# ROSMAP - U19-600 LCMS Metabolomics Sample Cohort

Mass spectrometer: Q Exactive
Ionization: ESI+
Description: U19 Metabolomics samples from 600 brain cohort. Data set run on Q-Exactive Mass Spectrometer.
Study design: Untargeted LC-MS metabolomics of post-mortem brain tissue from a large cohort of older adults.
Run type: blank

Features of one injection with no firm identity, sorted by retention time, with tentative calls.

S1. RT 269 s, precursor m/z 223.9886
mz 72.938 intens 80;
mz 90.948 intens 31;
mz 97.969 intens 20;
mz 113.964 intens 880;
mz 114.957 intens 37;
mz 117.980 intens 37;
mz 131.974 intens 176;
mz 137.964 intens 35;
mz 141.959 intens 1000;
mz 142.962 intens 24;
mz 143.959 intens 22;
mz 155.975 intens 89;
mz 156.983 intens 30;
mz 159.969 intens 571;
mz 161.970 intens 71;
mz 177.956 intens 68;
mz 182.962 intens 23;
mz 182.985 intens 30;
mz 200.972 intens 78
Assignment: Reads as inorganic or metal-containing ion.

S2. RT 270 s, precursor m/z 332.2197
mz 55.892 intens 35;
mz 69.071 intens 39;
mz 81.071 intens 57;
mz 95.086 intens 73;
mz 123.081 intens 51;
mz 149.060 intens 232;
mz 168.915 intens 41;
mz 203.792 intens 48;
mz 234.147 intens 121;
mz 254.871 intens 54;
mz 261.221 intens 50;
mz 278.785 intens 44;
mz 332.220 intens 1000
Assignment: Best ion formula, uncertain: C18H31NNaO3+.
Assigned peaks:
- 332.220: precursor
- 261.221: C18H29O+ (H2NNaO2 lost)
- 234.147: C12H21NNaO2+ (C6H10O lost)
- 149.060: C9H9O2+
- 123.081: C8H11O+
- 95.086: C7H11+
- 81.071: C6H9+
- 69.071: C5H9+
Structure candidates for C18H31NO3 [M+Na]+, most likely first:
- Melophlin M, CCCCCCCCCCCC(=O)C1=C(O)C(C)N(C)C1=O: 5%
- CC(C)CN(CC(C)C)C(=O)C12CCC(C)(C(=O)O1)C2(C)C: 5%
- none of these: 90%

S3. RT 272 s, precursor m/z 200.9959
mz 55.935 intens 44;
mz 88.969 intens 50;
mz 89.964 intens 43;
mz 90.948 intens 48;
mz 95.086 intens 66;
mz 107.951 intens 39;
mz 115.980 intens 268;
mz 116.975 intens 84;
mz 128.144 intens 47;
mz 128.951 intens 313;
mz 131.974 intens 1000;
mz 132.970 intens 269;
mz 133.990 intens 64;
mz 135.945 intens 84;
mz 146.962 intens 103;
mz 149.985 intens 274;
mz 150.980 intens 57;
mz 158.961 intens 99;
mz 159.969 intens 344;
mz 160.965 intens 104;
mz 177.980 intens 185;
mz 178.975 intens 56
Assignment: Reads as inorganic or metal-containing ion.

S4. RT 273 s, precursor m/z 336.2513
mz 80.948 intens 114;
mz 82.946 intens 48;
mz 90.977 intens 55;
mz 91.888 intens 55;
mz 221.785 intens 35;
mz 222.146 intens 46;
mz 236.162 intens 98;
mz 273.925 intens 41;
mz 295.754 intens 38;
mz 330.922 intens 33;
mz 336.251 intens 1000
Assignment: Best ion formula, uncertain: C18H35NNaO3+. This scan alone may not settle the call.

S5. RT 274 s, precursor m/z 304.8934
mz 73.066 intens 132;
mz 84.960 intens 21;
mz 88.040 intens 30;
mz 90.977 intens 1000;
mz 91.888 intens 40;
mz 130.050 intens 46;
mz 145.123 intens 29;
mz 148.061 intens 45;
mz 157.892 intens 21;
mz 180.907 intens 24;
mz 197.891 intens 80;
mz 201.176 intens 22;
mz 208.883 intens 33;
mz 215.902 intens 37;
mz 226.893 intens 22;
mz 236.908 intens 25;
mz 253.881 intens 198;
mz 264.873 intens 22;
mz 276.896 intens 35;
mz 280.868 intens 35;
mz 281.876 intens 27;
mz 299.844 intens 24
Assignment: Reads as inorganic or metal-containing ion.

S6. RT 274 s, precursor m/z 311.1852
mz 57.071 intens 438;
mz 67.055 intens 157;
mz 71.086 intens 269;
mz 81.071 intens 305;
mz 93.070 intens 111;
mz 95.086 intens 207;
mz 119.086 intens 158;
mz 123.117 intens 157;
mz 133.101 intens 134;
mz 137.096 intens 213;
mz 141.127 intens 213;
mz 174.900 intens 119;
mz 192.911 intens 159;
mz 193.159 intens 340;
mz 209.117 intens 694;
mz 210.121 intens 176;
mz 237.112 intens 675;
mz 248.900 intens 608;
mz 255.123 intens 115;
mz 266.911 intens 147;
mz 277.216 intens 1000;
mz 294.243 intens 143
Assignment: C17H27O5+; most likely C17H26O5 as [M+H]+. No structure assigned.
Assigned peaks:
- 255.123: C13H19O5+ (C4H8 lost)
- 237.112: C13H17O4+ (C4H10O lost)
- 209.117: C12H17O3+
- 193.159: C13H21O+
- 141.127: C9H17O+
- 137.096: C9H13O+
- 133.101: C10H13+
- 123.117: C9H15+
- 119.086: C9H11+
- 95.086: C7H11+
- 93.070: C7H9+
- 81.071: C6H9+
- 71.086: C5H11+
- 67.055: C5H7+
- 57.071: C4H9+

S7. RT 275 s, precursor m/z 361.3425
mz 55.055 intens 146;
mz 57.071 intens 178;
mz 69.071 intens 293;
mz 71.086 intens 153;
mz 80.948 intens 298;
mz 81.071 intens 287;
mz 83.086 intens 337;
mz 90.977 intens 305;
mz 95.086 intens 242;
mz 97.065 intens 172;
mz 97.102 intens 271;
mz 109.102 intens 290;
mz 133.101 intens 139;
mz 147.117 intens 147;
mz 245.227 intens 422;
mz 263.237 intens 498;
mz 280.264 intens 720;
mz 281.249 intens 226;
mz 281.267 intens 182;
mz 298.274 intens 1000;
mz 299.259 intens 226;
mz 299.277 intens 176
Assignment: Formula candidates: C20H45N2O3+ (score 0.31, explains 61%).

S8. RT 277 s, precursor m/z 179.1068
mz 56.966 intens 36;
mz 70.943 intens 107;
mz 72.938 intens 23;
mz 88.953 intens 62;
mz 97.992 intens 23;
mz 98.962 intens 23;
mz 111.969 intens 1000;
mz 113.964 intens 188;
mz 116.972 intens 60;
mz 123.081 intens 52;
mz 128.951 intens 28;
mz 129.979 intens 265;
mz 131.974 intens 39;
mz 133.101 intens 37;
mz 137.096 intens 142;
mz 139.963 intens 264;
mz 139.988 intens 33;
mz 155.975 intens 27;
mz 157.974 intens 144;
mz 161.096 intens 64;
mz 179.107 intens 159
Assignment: C11H15O2+; most likely C11H14O2 as [M+H]+. No structure assigned. Some main peaks are unassigned, so the spectrum may be mixed.

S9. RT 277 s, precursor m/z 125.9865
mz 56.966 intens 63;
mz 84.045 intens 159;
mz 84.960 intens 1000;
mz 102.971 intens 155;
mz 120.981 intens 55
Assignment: Likely calcium adduct ion: CaC3H4NO2+.

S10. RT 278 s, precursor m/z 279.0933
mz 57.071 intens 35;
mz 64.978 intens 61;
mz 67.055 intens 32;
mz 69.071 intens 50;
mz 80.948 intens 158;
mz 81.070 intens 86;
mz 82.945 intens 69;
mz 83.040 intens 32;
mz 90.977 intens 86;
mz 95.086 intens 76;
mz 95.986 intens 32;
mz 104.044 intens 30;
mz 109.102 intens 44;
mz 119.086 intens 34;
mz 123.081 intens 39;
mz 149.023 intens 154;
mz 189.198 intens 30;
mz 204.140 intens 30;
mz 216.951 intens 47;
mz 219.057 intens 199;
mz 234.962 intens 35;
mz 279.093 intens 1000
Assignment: Best ion formula, uncertain: C18H16OP+. This scan alone may not settle the call.

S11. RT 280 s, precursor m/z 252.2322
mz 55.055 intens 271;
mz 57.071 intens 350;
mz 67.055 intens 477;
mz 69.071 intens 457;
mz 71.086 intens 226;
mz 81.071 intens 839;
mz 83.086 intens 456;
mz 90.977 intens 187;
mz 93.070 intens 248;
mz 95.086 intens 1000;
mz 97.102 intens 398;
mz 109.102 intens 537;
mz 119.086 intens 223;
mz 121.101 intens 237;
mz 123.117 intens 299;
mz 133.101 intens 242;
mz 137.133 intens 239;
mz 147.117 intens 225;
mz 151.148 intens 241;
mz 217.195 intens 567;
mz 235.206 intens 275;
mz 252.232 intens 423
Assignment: Tentatively the lipid FA 16:2 amide (C16H29NO, [M+H]+).
Assigned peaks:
- 252.232: precursor
- 235.206: C16H27O+ (NH3 lost)
- 217.195: C16H25+ (H2O + NH3 lost)
- 151.148: C11H19+
- 137.133: C10H17+
- 133.101: C10H13+
- 123.117: C9H15+
- 121.101: C9H13+
- 119.086: C9H11+
- 109.102: C8H13+
- 97.102: C7H13+
- 95.086: C7H11+
- 93.070: C7H9+
- 83.086: C6H11+
- 81.071: C6H9+
- 71.086: C5H11+
- 69.071: C5H9+
- 67.055: C5H7+
- 57.071: C4H9+
- 55.055: C4H7+

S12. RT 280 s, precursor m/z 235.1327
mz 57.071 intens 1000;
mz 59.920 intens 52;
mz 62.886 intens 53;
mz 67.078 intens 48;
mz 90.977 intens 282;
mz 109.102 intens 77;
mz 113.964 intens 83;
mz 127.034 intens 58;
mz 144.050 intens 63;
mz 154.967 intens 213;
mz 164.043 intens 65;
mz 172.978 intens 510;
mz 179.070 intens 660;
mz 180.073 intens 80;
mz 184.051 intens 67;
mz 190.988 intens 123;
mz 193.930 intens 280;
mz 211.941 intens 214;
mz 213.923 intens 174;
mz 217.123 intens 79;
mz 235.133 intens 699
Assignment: C14H19O3+; most likely C14H18O3 as [M+H]+. No structure assigned.

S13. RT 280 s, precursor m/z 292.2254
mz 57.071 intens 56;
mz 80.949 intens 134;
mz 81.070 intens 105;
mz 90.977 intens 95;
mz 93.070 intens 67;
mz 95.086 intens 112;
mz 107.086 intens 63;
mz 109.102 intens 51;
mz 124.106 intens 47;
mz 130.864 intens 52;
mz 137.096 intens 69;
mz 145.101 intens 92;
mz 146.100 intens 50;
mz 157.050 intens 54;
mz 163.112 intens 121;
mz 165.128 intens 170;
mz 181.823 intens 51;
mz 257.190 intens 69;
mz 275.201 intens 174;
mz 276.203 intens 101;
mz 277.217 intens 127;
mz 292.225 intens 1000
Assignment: Precursor loses NH3 to 275.201, H2O + NH3 to 257.190.

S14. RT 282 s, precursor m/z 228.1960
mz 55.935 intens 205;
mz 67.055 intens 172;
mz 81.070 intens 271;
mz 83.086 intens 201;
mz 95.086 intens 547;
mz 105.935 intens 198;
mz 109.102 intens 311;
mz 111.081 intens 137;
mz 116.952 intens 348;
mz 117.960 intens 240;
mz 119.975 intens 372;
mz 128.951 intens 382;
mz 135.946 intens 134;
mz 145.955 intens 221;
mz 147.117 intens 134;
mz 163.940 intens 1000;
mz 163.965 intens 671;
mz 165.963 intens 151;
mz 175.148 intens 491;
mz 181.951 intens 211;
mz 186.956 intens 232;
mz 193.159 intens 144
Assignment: The ion is C13H26NO2+. This scan alone may not settle the call. Some main peaks are unassigned, so the spectrum may be mixed.

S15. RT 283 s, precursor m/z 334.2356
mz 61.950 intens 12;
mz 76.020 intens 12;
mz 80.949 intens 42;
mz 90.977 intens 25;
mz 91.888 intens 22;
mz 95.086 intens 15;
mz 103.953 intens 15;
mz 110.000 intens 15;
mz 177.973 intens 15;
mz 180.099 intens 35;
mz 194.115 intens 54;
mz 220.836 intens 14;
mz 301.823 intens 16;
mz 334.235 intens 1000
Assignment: Best ion formula, uncertain: C18H33NNaO3+. This scan alone may not settle the call.

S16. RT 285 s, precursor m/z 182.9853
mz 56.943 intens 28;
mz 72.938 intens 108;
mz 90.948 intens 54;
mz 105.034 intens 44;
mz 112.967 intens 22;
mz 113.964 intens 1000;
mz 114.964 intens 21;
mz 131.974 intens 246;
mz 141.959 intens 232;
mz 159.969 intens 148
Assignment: Reads as inorganic or metal-containing ion.

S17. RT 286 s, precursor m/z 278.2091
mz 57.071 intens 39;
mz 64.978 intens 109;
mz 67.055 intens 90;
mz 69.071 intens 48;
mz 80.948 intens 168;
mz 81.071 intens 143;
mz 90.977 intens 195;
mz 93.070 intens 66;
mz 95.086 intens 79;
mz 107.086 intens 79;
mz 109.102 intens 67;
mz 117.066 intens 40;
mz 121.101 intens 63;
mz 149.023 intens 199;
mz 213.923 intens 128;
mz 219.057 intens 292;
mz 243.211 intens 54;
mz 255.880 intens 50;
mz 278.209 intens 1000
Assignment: The ion is C15H29NNaO2+. Another ion of the same compound would help confirm this.

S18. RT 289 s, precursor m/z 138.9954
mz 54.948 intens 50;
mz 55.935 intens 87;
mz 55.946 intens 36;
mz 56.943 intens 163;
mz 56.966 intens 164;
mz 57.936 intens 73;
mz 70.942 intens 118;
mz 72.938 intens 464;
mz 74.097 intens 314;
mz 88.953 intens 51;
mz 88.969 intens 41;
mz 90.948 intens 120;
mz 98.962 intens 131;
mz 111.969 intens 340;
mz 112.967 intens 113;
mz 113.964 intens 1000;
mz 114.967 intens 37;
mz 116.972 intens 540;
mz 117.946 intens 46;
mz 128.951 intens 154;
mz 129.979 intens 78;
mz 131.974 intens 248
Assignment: Reads as inorganic or metal-containing ion.

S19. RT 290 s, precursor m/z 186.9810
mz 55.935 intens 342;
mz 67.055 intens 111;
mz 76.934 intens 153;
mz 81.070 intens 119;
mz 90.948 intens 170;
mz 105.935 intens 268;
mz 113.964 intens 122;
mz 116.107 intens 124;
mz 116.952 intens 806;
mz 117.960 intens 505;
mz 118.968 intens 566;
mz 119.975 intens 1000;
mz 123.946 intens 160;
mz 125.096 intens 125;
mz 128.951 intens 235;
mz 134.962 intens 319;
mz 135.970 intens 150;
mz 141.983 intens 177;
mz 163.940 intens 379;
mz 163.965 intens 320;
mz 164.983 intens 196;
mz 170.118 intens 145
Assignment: Reads as inorganic or metal-containing ion.

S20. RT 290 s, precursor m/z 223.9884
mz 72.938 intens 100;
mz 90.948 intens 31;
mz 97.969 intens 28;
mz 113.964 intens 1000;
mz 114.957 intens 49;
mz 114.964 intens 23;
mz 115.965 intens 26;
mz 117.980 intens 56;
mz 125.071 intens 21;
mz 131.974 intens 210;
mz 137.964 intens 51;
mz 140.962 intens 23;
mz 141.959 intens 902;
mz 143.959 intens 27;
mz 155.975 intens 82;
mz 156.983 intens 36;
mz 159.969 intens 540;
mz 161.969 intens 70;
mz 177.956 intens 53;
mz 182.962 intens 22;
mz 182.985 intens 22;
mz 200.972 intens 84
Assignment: Reads as inorganic or metal-containing ion.

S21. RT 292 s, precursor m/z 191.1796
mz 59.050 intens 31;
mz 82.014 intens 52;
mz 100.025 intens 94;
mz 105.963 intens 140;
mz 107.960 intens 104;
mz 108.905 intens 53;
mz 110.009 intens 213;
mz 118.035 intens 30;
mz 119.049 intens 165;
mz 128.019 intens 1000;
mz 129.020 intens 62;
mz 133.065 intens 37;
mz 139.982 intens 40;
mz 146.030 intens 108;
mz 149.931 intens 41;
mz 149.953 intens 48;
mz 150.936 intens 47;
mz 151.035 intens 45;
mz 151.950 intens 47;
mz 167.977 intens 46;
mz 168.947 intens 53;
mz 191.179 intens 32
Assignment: Best ion formula, uncertain: C14H23+. This scan alone may not settle the call. Some main peaks are unassigned, so the spectrum may be mixed.

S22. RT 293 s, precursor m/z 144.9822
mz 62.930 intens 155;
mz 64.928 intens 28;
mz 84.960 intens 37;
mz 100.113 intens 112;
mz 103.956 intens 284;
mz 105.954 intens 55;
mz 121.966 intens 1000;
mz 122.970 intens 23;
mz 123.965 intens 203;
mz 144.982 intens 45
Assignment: Reads as inorganic or metal-containing ion.
